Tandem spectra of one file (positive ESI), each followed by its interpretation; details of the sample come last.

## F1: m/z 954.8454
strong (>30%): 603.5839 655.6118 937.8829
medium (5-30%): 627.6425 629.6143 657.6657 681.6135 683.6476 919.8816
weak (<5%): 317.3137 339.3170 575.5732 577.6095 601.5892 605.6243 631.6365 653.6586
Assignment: Ion formula probably C61H112NO6+. This scan alone may not settle the call. Some main peaks are unassigned, so the spectrum may be mixed. Retention 28.1 min.

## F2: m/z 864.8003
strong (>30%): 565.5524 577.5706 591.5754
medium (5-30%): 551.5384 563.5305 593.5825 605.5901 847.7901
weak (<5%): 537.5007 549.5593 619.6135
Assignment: Ion formula probably C54H106NO6+. Retention 28.1 min.

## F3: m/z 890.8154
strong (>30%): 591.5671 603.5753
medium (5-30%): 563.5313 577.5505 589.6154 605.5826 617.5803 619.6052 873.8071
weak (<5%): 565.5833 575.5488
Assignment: Ion formula probably C56H108NO6+. Retention 28.1 min.

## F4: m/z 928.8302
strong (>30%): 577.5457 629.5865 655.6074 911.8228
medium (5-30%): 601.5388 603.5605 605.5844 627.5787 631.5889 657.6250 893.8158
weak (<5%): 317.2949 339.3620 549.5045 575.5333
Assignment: Ion formula probably C59H110NO6+. Retention 28.1 min.

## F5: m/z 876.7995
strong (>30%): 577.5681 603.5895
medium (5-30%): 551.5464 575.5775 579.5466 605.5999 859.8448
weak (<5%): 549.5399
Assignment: The ion is C55H106NO6+. This scan alone may not settle the call. Retention 28.1 min.

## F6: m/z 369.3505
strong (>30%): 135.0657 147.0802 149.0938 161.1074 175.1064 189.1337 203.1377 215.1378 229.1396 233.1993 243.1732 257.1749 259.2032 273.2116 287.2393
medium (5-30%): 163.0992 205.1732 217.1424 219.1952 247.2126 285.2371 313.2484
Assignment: The ion is C27H45+. This scan alone may not settle the call. Some main peaks are unassigned, so the spectrum may be mixed. Retention 28.1 min.

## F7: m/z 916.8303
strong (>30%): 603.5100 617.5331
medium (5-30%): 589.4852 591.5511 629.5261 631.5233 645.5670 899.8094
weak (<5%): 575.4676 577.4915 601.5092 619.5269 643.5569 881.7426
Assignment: Ion formula probably C58H110NO6+. Retention 28.2 min.

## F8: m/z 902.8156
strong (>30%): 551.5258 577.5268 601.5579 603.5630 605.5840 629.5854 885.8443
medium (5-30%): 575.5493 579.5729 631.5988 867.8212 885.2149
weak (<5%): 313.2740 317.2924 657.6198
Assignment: Ion formula probably C57H108NO6+. Retention 28.2 min.

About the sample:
Organism: Homo sapiens
Mass spectrometer: LTQ Orbitrap Velos
Method: positive ion mode lipidomics, LC-MS/MS
Material: cultured cells (lipid extract)
Time: 24 h post infection
Strain: Huh7 cell line
Treatment: mock infection
Project: A global lipid map defines a network essential for Zika virus replication
Tags: lipidomics, Zika virus
